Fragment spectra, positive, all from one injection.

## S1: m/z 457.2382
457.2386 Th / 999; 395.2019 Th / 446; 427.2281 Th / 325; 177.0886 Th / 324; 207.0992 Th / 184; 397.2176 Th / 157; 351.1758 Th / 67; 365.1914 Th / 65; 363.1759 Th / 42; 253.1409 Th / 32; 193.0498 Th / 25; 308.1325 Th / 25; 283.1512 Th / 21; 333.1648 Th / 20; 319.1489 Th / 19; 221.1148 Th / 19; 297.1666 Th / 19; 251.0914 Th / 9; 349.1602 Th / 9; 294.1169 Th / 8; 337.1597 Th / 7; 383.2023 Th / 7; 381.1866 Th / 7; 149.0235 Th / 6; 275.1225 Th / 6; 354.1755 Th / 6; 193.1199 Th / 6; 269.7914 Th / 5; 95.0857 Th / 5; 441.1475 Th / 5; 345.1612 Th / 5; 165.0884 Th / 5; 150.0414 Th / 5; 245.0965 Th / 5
Mass differences fit CH2O to 427.2281, C2H4O2 to 397.2176. It comes off at 6.3 min.

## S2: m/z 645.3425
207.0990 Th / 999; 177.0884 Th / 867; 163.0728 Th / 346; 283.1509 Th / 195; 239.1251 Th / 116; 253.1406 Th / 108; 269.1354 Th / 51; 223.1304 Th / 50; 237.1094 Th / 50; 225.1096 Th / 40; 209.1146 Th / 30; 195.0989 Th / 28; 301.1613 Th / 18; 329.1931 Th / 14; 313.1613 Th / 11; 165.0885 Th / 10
Candidate ion formulas, none certain: C30H54NaO13+ (score 0.21, explains 100%). It comes off at 6.4 min.

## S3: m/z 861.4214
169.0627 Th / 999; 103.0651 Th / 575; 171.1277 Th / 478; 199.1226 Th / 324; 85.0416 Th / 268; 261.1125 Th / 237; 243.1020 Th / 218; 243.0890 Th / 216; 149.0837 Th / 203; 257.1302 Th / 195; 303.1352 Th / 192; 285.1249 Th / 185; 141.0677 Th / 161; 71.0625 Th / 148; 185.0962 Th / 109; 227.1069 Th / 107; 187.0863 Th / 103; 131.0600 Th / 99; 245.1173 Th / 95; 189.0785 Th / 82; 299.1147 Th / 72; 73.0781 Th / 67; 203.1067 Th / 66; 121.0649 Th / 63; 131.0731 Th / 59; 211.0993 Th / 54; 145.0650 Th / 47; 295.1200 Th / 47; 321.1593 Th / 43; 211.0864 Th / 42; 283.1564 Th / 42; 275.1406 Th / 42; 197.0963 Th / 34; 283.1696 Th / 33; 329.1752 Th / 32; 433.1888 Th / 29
By mass alone: 131.0600 C8H7N2+, 121.0649 C8H9O+. It comes off at 6.4 min.

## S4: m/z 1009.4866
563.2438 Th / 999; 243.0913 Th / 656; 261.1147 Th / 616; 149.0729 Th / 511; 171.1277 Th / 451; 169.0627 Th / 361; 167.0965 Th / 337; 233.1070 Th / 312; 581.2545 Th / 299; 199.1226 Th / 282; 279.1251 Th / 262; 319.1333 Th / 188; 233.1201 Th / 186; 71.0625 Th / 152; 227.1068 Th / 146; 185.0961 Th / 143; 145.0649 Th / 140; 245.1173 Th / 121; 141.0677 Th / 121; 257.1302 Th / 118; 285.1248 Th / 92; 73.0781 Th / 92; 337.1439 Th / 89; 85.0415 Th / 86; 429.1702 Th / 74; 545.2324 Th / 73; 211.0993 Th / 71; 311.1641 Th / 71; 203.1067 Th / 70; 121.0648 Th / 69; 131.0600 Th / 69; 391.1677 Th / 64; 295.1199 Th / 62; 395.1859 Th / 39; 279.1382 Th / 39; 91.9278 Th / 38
By mass alone: 131.0600 C8H7N2+, 121.0648 C8H9O+. It comes off at 6.6 min.

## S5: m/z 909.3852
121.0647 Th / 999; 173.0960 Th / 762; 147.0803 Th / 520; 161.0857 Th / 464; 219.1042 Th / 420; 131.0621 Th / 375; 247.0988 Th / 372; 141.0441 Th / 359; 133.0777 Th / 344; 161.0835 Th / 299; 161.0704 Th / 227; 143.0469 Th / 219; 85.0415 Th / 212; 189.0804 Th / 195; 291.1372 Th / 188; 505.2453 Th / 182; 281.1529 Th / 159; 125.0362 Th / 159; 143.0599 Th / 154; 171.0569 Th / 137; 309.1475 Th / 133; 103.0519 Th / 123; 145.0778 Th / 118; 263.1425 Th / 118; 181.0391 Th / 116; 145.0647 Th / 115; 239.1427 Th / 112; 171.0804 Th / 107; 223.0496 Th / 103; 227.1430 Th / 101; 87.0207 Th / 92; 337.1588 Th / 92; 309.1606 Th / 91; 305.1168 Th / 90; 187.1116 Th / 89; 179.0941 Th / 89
By mass alone: 143.0599 C9H7N2+, 141.0441 C9H5N2+. It comes off at 6.7 min.

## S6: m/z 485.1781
317.0632 Th / 999 [C14H14NaO7+ (loss of C10H16O2)]; 485.1786 Th / 246 [C24H30NaO9+ precursor]; 229.0474 Th / 108 [C11H10NaO4+]; 275.0526 Th / 104 [C12H12NaO6+]; 423.2333 Th / 103; 443.1677 Th / 41 [C22H28NaO8+ (loss of C2H2O)]; 337.1596 Th / 32; 163.0730 Th / 30; 448.9890 Th / 29; 378.2661 Th / 27; 177.0886 Th / 25; 395.1129 Th / 25; 243.7331 Th / 25; 316.1210 Th / 24; 120.9092 Th / 24; 290.9734 Th / 23; 117.9966 Th / 23; 166.0709 Th / 23; 128.0534 Th / 22; 432.4193 Th / 22; 120.0277 Th / 22; 397.1060 Th / 22; 153.0675 Th / 21; 106.9902 Th / 21; 174.0238 Th / 21; 114.0455 Th / 21; 96.0280 Th / 21; 170.8472 Th / 21; 68.9989 Th / 21; 114.0703 Th / 20; 52.9306 Th / 20
Ion C24H30NaO9+, likely [M+Na]+ of C24H30O9; structure open. It comes off at 6.8 min.

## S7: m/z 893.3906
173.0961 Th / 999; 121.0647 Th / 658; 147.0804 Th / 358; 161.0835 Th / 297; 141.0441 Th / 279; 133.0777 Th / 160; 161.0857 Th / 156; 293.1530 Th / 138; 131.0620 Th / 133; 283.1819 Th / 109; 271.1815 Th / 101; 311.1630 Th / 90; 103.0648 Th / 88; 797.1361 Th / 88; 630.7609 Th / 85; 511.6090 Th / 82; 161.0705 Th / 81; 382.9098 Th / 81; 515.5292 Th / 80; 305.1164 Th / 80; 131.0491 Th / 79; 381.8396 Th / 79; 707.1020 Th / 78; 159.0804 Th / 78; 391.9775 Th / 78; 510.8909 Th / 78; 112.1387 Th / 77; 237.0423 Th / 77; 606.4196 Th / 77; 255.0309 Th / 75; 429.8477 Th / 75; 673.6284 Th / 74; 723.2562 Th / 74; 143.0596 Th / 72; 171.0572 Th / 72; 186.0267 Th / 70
By mass alone: 143.0596 C9H7N2+, 141.0441 C9H5N2+. It comes off at 6.9 min.

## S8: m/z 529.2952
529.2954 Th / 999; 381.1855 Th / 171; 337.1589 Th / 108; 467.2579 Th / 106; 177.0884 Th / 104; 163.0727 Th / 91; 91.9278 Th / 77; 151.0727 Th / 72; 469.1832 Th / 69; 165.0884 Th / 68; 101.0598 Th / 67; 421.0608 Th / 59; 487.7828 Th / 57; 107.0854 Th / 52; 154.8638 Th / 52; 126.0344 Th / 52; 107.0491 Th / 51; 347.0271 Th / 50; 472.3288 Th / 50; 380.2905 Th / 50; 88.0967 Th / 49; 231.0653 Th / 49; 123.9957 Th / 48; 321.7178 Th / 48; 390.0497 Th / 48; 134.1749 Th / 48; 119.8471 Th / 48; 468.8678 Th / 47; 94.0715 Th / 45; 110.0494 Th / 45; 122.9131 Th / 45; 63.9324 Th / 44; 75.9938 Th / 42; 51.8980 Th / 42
By mass alone: 107.0854 C8H11+, 101.0598 C5H9O2+. It comes off at 7.0 min.

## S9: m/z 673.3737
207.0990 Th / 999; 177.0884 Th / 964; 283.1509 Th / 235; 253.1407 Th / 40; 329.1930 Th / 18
Candidate ion formulas, none certain: C32H58NaO13+ (score 0.19, explains 100%). It comes off at 7.2 min.

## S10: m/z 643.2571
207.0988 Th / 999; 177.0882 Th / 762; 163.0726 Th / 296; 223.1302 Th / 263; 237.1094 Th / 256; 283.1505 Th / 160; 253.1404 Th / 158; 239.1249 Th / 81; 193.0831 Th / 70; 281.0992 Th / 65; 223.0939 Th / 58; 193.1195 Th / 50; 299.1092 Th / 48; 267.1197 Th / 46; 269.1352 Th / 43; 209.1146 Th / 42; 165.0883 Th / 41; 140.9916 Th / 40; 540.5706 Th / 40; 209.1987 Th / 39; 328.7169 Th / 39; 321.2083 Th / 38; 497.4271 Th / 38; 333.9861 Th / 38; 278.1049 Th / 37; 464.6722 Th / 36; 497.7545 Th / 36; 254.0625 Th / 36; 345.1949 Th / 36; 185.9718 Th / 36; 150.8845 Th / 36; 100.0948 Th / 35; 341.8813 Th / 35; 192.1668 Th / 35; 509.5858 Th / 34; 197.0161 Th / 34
Candidate ion formulas, none certain: C28H44NaO15+ (score 0.23, explains 92%). It comes off at 7.3 min.

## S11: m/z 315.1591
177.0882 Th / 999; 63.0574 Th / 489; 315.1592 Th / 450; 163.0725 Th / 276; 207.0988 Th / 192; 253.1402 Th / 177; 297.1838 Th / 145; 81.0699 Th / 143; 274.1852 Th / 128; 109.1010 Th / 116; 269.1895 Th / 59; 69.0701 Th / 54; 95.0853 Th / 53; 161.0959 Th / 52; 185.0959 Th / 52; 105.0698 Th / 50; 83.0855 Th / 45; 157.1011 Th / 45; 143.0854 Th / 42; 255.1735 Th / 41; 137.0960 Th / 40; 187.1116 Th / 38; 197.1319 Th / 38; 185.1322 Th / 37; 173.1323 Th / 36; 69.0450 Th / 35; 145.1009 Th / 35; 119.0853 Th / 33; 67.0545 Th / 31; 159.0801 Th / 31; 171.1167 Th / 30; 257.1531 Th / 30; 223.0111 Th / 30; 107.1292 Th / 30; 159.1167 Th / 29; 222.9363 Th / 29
By mass alone: 109.1010 C8H13+, 105.0698 C8H9+, 95.0853 C7H11+, 81.0699 C6H9+, 69.0701 C5H9+. It comes off at 7.3 min.

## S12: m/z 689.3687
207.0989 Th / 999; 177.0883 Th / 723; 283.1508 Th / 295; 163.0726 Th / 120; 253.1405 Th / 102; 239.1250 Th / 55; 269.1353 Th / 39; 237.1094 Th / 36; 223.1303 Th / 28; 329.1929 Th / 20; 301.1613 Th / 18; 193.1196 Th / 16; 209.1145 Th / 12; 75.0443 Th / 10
Candidate ion formulas, none certain: C39H54NaO9+ (score 0.11, explains 100%). It comes off at 7.4 min.

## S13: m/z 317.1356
317.1357 Th / 999 [C16H22NaO5+ precursor]; 299.2001 Th / 411; 177.0885 Th / 191; 281.1897 Th / 185; 69.0702 Th / 177 [C5H9+]; 271.2054 Th / 170; 276.1648 Th / 161; 121.1012 Th / 94 [C9H13+ (loss of C7H9NaO5)]; 149.0962 Th / 93 [C10H13O+ (loss of C6H9NaO4)]; 135.1169 Th / 87 [C10H15+ (loss of C6H7NaO5)]; 81.0700 Th / 84 [C6H9+]; 147.1169 Th / 82 [C11H15+ (loss of C5H7NaO5)]; 159.1169 Th / 80 [C12H15+ (loss of C4H7NaO5)]; 119.0857 Th / 79 [C9H11+ (loss of C7H11NaO5)]; 179.0953 Th / 77; 107.0855 Th / 74 [C8H11+]; 161.1327 Th / 73 [C12H17+ (loss of C4H5NaO5)]; 187.1483 Th / 69 [C14H19+ (loss of C2H3NaO5)]; 109.1013 Th / 67 [C8H13+]; 225.1276 Th / 65 [C16H17O+ (loss of H5NaO4)]; 93.0700 Th / 63 [C7H9+]; 145.1013 Th / 62 [C11H13+ (loss of C5H9NaO5)]; 133.1013 Th / 62 [C10H13+ (loss of C6H9NaO5)]; 211.1119 Th / 62 [C15H15O+ (loss of CH7NaO4)]; 253.1950 Th / 60; 135.0804 Th / 60 [C9H11O+ (loss of C7H11NaO4)]; 201.1276 Th / 58 [C14H17O+ (loss of C2H5NaO4)]; 201.1638 Th / 57; 123.1168 Th / 53 [C9H15+ (loss of C7H7NaO5)]; 107.0492 Th / 53 [C7H7O+]; 197.1328 Th / 52 [C15H17+ (loss of CH5NaO5)]; 185.1325 Th / 50 [C14H17+ (loss of C2H5NaO5)]; 175.1119 Th / 50 [C12H15O+ (loss of C4H7NaO4)]; 189.0912 Th / 50 [C12H13O2+ (loss of C4H9NaO3)]; 135.0816 Th / 49; 179.0979 Th / 48
Ion C16H22NaO5+, likely [M+Na]+ of C16H22O5; structure open. It comes off at 7.5 min.

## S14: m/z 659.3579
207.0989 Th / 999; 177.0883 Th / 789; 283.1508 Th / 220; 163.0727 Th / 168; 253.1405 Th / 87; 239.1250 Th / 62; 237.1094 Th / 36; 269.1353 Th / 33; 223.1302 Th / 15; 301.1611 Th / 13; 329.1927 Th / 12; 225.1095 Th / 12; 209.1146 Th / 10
Candidate ion formulas, none certain: C38H52NaO8+ (score 0.10, explains 100%). It comes off at 7.7 min.

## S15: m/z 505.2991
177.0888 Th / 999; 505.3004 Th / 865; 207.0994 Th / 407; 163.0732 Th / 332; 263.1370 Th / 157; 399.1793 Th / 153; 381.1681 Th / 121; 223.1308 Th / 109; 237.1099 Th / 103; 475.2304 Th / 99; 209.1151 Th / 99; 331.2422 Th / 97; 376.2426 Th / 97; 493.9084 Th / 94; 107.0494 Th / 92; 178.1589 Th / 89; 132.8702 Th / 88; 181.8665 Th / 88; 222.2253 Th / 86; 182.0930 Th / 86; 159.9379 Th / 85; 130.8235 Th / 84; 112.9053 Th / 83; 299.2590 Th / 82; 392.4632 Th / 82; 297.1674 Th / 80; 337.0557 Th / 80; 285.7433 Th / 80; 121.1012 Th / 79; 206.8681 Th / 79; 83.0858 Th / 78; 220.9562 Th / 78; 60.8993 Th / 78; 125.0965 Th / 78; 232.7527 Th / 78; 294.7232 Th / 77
By mass alone: 125.0965 C8H13O+, 121.1012 C9H13+, 107.0494 C7H7O+, 83.0858 C6H11+. It comes off at 8.0 min.

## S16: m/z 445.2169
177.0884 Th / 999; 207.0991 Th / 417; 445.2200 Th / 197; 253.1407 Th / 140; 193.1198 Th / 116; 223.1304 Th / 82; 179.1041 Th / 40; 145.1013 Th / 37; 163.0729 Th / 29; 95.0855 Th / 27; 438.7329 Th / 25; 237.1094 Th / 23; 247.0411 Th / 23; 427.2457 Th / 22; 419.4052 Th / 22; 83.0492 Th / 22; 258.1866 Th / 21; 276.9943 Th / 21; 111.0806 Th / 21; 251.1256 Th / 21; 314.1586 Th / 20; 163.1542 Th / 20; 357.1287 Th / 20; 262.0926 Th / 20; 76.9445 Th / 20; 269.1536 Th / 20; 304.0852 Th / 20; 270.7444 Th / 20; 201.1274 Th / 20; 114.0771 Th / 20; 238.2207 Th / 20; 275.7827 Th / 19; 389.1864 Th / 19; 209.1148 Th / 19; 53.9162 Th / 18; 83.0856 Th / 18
No annotation. It comes off at 8.0 min.

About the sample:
Source: Methylobacter tundripaludum
Instrument: Q-Exactive
Preparation in this study: Q-Exactive LC-MS/MS with collision energy 15 or stepped; HPLC fractions of extract re-analysed.
Treatment: 15N-labelled nitrogen source
Genotype: wild type
Study: Methylobacter Natural Product Discovery
MassIVE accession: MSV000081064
